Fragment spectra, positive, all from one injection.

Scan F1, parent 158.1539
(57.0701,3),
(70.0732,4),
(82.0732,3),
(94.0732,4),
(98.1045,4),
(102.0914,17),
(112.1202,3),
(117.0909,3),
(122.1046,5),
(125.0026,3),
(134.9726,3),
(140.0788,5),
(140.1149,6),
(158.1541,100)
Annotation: C9H20NO+; most likely C9H19NO as [M+H]+. No structure assigned. Retention time: 18.9 min.

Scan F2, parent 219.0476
(53.0390,8) "C4H5+",
(57.0703,5),
(69.0701,4),
(77.0390,4) "C6H5+ phenyl",
(95.0493,50) "C6H7O+",
(101.0599,18),
(105.0448,18),
(128.9967,4),
(133.9482,4),
(141.0006,73) "C6H5O2S+ loss of C6H6",
(201.0920,5),
(203.1434,8),
(215.0725,4),
(219.0477,100) "C12H11O2S+ precursor"
Annotation: Likely Diphenylsulfone, O=S(=O)(c1ccccc1)c1ccccc1 (C12H10O2S, [M+H]+). Retention time: 19.2 min.
Candidates for C12H10O2S [M+H]+, with the chance of each: Diphenylsulfone, O=S(=O)(c1ccccc1)c1ccccc1 (87%) | something else (13%)

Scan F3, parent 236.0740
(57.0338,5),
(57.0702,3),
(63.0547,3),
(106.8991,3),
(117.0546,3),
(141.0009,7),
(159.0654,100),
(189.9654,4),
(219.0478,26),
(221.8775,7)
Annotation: Composition C12H14NO2S+; not identified further. Another ion of the same compound would help confirm this. Some main peaks are unassigned, so the spectrum may be mixed. Retention time: 18.9 min.

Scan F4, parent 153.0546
(93.0336,13) "C6H5O+ loss of C2H4O2",
(93.0700,24),
(95.0856,14),
(97.0285,11) "C5H5O2+ loss of C3H4O",
(97.0649,22) "C6H9O+ loss of C2O2",
(107.0856,30),
(109.1013,28),
(111.0441,100) "C6H7O2+ loss of C2H2O",
(111.0804,18),
(125.0598,89) "C7H9O2+ loss of CO",
(125.0962,19),
(135.0805,17),
(135.1169,29),
(153.0547,75) "C8H9O3+ precursor"
Annotation: C8H9O3+; most likely C8H8O3 as [M+H]+. No structure assigned. Retention time: 18.8 min.

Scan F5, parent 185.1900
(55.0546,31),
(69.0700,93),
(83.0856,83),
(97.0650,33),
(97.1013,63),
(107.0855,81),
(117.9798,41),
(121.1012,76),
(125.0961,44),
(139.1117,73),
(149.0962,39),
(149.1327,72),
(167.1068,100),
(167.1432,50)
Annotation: C12H25O+; most likely C12H24O as [M+H]+. No structure assigned. Retention time: 19.1 min.

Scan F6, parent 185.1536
(69.0700,87) "C5H9+",
(83.0856,90) "C6H11+",
(97.0649,41) "C6H9O+ loss of C5H12O",
(97.1014,73) "C7H13+ loss of C4H8O2",
(107.0856,97) "C8H11+ loss of C3H10O2",
(117.9799,54),
(121.1012,100) "C9H13+ loss of C2H8O2",
(125.0963,39) "C8H13O+ loss of C3H8O",
(139.1118,92) "C9H15O+ loss of C2H6O",
(149.0962,72),
(149.1327,82) "C11H17+ loss of 2 H2O",
(167.1068,96),
(167.1431,55) "C11H19O+ loss of H2O",
(185.1538,80) "C11H21O2+ precursor"
Annotation: Tentatively delta-Undecalactone, CCCCCCC1CCCC(=O)O1 or a related isomer (C11H20O2, [M+H]+). Retention time: 19.1 min.
Candidates for C11H20O2 [M+H]+, with the chance of each: delta-Undecalactone, CCCCCCC1CCCC(=O)O1 (21%) | CCCCCCC1(C)CCC(=O)O1 (4%) | something else (75%)

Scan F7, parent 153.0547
(69.0700,10) "C5H9+ loss of C3O3",
(93.0336,10) "C6H5O+ loss of C2H4O2",
(93.0700,27),
(95.0856,13),
(97.0649,18) "C6H9O+ loss of C2O2",
(107.0856,27),
(109.1013,26),
(111.0442,100) "C6H7O2+ loss of C2H2O",
(111.0805,14),
(125.0599,88) "C7H9O2+ loss of CO",
(125.0963,13),
(135.0805,18),
(135.1169,30),
(153.0547,75) "C8H9O3+ precursor"
Annotation: C8H9O3+; most likely C8H8O3 as [M+H]+. No structure assigned. Retention time: 19.2 min.

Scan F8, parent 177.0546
(59.0495,3),
(95.0857,3),
(101.0598,10),
(131.0857,6),
(135.0805,3),
(149.0235,100) "C8H5O3+ loss of C2H4",
(159.0806,10),
(159.1172,3),
(177.0548,3) "C10H9O3+ precursor"
Annotation: Tentatively Monoethyl phthalate, CCOC(=O)c1ccccc1C(=O)O or a related isomer (C10H10O4, [M+H-H2O]+). Retention time: 18.8 min.
Candidates for C10H10O4 [M+H-H2O]+, with the chance of each: Monoethyl phthalate, CCOC(=O)c1ccccc1C(=O)O (27%) | something else (73%)

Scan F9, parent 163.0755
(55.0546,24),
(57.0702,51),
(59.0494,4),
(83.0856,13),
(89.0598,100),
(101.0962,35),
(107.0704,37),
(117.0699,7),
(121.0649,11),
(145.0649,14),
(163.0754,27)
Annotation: Composition C10H11O2+; not identified further. Retention time: 19.2 min.

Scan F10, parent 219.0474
(53.0389,6) "C4H5+",
(57.0702,4),
(75.9060,3),
(77.0387,4) "C6H5+ phenyl",
(83.8948,3),
(95.0492,41) "C6H7O+",
(101.0597,13),
(105.0448,17),
(119.0853,5) "C9H11+ loss of C3O2S",
(127.1117,6),
(141.0006,72) "C6H5O2S+ loss of C6H6",
(146.9916,3),
(203.1439,6),
(219.0476,100) "C12H11O2S+ precursor"
Annotation: Likely Diphenylsulfone, O=S(=O)(c1ccccc1)c1ccccc1 (C12H10O2S, [M+H]+). Likely class: Benzene and substituted derivatives. Retention time: 18.9 min.
Candidates for C12H10O2S [M+H]+, with the chance of each: Diphenylsulfone, O=S(=O)(c1ccccc1)c1ccccc1 (88%) | something else (12%)

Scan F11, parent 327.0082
(56.9913,5),
(57.0703,5) "C4H9+",
(60.0907,4),
(68.0989,4),
(76.8946,4),
(98.9843,100),
(116.9947,5),
(123.0807,22) "C8H11O+",
(149.0710,15),
(161.0505,4),
(174.9921,23),
(250.9998,6)
Annotation: Ion formula probably C9H19Cl3O4P+. Likely class: Organic phosphoric acids and derivatives. Retention time: 19.2 min.
Candidates for C9H18Cl3O4P [M+H]+, with the chance of each: Tris(1-chloro-2-propyl)phosphate, CC(CCl)OP(=O)(OC(C)CCl)OC(C)CCl (25%) | Tris(2-chloropropyl) phosphate, CC(Cl)COP(=O)(OCC(C)Cl)OCC(C)Cl (19%) | something else (56%)

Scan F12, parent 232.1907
(81.0699,10) "C6H9+",
(97.0247,7),
(119.0860,8) "C9H11+",
(127.1120,21) "C8H15O+",
(133.9206,8),
(137.1326,34) "C10H17+ loss of C2H9NO3",
(140.0969,6),
(147.1168,15) "C11H15+ loss of CH11NO3",
(182.1474,8),
(185.7818,7),
(201.1488,100) "C11H21O3+ loss of CH5N",
(215.1278,13),
(215.1644,18) "C12H23O3+ loss of NH3",
(219.1520,13)
Annotation: Ion formula probably C12H26NO3+. Retention time: 18.9 min.

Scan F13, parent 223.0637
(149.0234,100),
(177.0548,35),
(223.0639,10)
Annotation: Likely calcium adduct ion: CaC10H15O3+. Retention time: 19.0 min.

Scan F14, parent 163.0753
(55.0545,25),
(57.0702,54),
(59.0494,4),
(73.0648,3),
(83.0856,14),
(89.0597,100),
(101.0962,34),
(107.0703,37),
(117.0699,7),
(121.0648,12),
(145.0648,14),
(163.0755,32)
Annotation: Composition C10H11O2+; not identified further. Retention time: 18.9 min.

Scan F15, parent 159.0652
(57.0338,38) "C3H5O+",
(57.0702,12) "C4H9+",
(71.0493,17) "C4H7O+ loss of C3H4O3",
(81.0700,36) "C6H9+ loss of CH2O4",
(89.0597,17) "C4H9O2+ loss of C3H2O2",
(95.0856,78),
(99.0441,18) "C5H7O2+ loss of C2H4O2",
(99.0805,27),
(113.0961,29),
(117.0546,16) "C5H9O3+ loss of C2H2O",
(123.0805,17),
(131.0857,15),
(141.0911,36),
(159.0653,100) "C7H11O4+ precursor"
Annotation: Composition C7H11O4+; not identified further. Retention time: 18.9 min.

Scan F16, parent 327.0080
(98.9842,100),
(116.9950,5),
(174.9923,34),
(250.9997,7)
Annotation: Ion formula probably C9H19Cl3O4P+. Retention time: 18.8 min.
Candidates for C9H18Cl3O4P [M+H]+, with the chance of each: Tris(2-chloropropyl) phosphate, CC(Cl)COP(=O)(OCC(C)Cl)OCC(C)Cl (19%) | Tris(1-chloro-2-propyl)phosphate, CC(CCl)OP(=O)(OC(C)CCl)OC(C)CCl (17%) | bis(1-chloropropan-2-yl) 2-chloropropyl phosphate, CC(Cl)COP(=O)(OC(C)CCl)OC(C)CCl (6%) | 1-chloropropan-2-yl bis(2-chloropropyl) phosphate, CC(Cl)COP(=O)(OCC(C)Cl)OC(C)CCl (4%) | Tris(3-chloropropyl) phosphate, O=P(OCCCCl)(OCCCCl)OCCCCl (4%) | something else (50%)

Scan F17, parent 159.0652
(57.0338,50) "C3H5O+",
(71.0492,15) "C4H7O+ loss of C3H4O3",
(81.0700,39) "C6H9+ loss of CH2O4",
(89.0597,23) "C4H9O2+ loss of C3H2O2",
(95.0856,80),
(99.0442,20) "C5H7O2+ loss of C2H4O2",
(99.0805,29),
(103.0754,14) "C5H11O2+ loss of C2O2",
(113.0961,35),
(117.0549,21) "C5H9O3+ loss of C2H2O",
(123.0805,20),
(131.0858,20),
(141.0911,41),
(159.0653,100) "C7H11O4+ precursor"
Annotation: C7H11O4+; most likely C7H10O4 as [M+H]+. No structure assigned. Retention time: 19.3 min.

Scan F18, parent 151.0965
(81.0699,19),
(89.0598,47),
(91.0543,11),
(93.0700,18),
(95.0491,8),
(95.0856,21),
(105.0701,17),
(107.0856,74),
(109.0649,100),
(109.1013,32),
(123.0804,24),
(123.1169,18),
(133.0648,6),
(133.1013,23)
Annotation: C6H15O4+; most likely C6H14O4 as [M+H]+. No structure assigned. Some main peaks are unassigned, so the spectrum may be mixed. Retention time: 19.1 min.

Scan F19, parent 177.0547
(59.0494,3),
(101.0599,7),
(117.0547,4),
(117.0700,4),
(121.1013,3),
(131.0856,6),
(149.0235,100) "C8H5O3+ loss of C2H4",
(159.0807,12),
(159.1170,4),
(177.0547,3) "C10H9O3+ precursor"
Annotation: [M+H-H2O]+ of C10H10O4; probably Monoethyl phthalate, CCOC(=O)c1ccccc1C(=O)O or a near isomer. Retention time: 19.2 min.
Candidates for C10H10O4 [M+H-H2O]+, with the chance of each: Monoethyl phthalate, CCOC(=O)c1ccccc1C(=O)O (32%) | something else (68%)

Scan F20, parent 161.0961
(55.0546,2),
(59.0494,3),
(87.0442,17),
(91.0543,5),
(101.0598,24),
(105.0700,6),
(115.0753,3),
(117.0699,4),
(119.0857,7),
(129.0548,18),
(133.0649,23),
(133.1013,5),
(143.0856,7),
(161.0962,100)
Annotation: Composition C11H13O+; not identified further. Retention time: 19.1 min.

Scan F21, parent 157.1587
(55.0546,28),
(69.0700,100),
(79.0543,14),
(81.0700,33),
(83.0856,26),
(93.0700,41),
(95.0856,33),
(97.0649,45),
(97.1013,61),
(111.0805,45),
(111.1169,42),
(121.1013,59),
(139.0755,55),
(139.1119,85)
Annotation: C10H21O+; most likely C10H20O as [M+H]+. No structure assigned. Retention time: 19.0 min.

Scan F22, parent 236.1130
(57.0339,5) "C3H5O+",
(101.0598,4),
(115.0800,3),
(131.0765,4),
(141.0004,4),
(159.0653,100) "C7H11O4+ loss of C2H7NO2",
(179.1068,4),
(180.1103,4),
(215.9408,4),
(216.1513,3),
(219.0477,21)
Annotation: Likely triacetin, CC(=O)OCC(COC(C)=O)OC(C)=O (C9H14O6, [M+NH4]+). This scan alone may not settle the call. Retention time: 19.0 min.
Candidates for C9H14O6 [M+NH4]+, with the chance of each: triacetin, CC(=O)OCC(COC(C)=O)OC(C)=O (73%) | 1,1-diacetyloxypropan-2-yl acetate, CC(=O)OC(C)C(OC(C)=O)OC(C)=O (7%) | something else (20%)

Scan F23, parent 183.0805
(81.0699,7),
(95.0856,12),
(98.9842,8),
(105.0336,100) "C7H5O+ loss of C6H6",
(109.1013,7),
(123.0806,9),
(123.1169,10),
(131.9744,6),
(137.0962,7),
(137.1325,8),
(147.1169,5),
(165.0913,7),
(165.1277,5),
(183.0806,49) "C13H11O+ precursor"
Annotation: Tentatively Benzophenone, O=C(c1ccccc1)c1ccccc1 or a related isomer (C13H10O, [M+H]+). Retention time: 19.2 min.
Candidates for C13H10O [M+H]+, with the chance of each: Benzophenone, O=C(c1ccccc1)c1ccccc1 (43%) | something else (57%)

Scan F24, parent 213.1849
(57.0702,41) "C4H9+",
(69.0701,73) "C5H9+",
(83.0856,74) "C6H11+",
(95.0859,49) "C7H11+",
(97.1012,89) "C7H13+",
(107.0857,49) "C8H11+",
(109.1014,43) "C8H13+",
(111.0806,43) "C7H11O+",
(121.1014,67),
(153.0913,44),
(177.1640,91) "C13H21+ loss of 2 H2O",
(195.1381,100),
(195.1745,65) "C13H23O+ loss of H2O",
(213.1852,46) "C13H25O2+ precursor"
Annotation: C13H25O2+; most likely C13H24O2 as [M+H]+. No structure assigned. Retention time: 19.2 min.

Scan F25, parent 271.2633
(57.0702,29) "C4H9+",
(70.9941,14),
(71.0494,13) "C4H7O+",
(71.0857,21) "C5H11+",
(77.8866,15),
(81.0700,14) "C6H9+",
(97.8528,15),
(103.0755,15) "C5H11O2+",
(104.0604,14),
(104.0816,16),
(219.9558,25),
(229.2168,48) "C14H29O2+ loss of C3H6",
(271.2638,100) "C17H35O2+ precursor"
Annotation: C17H35O2+; most likely C17H34O2 as [M+H]+. No structure assigned. Retention time: 19.2 min.
Candidates for C17H34O2 [M+H]+, with the chance of each: Isopropyl myristate, CCCCCCCCCCCCCC(=O)OC(C)C (36%) | Methyl hexadecanoate, CCCCCCCCCCCCCCCC(=O)OC (7%) | Propyl tetradecanoate, CCCCCCCCCCCCCC(=O)OCCC (5%) | Butyl tridecanoate, CCCCCCCCCCCCC(=O)OCCCC (5%) | something else (47%)

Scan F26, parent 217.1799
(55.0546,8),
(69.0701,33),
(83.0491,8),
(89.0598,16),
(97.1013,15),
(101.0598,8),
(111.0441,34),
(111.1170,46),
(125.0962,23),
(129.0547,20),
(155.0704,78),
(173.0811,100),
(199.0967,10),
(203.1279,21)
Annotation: C12H25O3+; most likely C12H24O3 as [M+H]+. No structure assigned. Retention time: 19.1 min.

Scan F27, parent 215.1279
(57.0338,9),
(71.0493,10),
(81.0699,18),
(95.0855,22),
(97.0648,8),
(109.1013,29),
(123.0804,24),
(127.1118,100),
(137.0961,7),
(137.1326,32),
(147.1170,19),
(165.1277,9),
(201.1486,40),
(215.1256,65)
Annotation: By mass alone: 165.1277 C11H17O+, 147.1170 C11H15+, 137.1326 C10H17+, 137.0961 C9H13O+, 127.1118 C8H15O+, 123.0804 C8H11O+, 109.1013 C8H13+, 97.0648 C6H9O+, 95.0855 C7H11+, 81.0699 C6H9+, 71.0493 C4H7O+, 57.0338 C3H5O+. Retention time: 18.8 min.

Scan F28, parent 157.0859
(55.0546,28) "C4H7+",
(69.0700,100) "C5H9+ loss of C3H4O3",
(81.0700,34) "C6H9+ loss of C2H4O3",
(83.0856,25) "C6H11+ loss of C2H2O3",
(93.0700,44) "C7H9+ loss of CH2O2 + H2O",
(95.0856,38) "C7H11+ loss of CH2O3",
(97.0649,47) "C6H9O+ loss of C2H4O2",
(97.1013,58),
(111.0805,42) "C7H11O+ loss of CH2O2",
(111.1169,39),
(121.1013,59),
(139.0755,52) "C8H11O2+ loss of H2O",
(139.1119,86),
(157.0851,18) "C8H13O3+ precursor"
Annotation: C8H13O3+; most likely C8H12O3 as [M+H]+. No structure assigned. Retention time: 19.1 min.

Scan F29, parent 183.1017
(81.0699,10) "C6H9+",
(95.0856,16) "C7H11+ loss of C3H4O3",
(98.9843,9),
(105.0336,100) "C7H5O+ loss of C3H10O2",
(109.1011,10) "C8H13+ loss of C2H2O3",
(113.9637,8),
(123.0805,11) "C8H11O+ loss of C2H4O2",
(123.1169,11),
(127.0157,7),
(131.9743,9),
(137.0960,6) "C9H13O+ loss of CH2O2",
(137.1328,9),
(165.1275,7),
(183.1013,10) "C10H15O3+ precursor"
Annotation: C10H15O3+; most likely C10H14O3 as [M+H]+. No structure assigned. Retention time: 19.0 min.

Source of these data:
MS platform: Q Exactive HF
Run type: blank
Method: positive mode LC-MS/MS, Q Exactive HF
Title: DOM Interlab-LCMS 2021 - Lab24
Keywords: InterLab Study, DOM
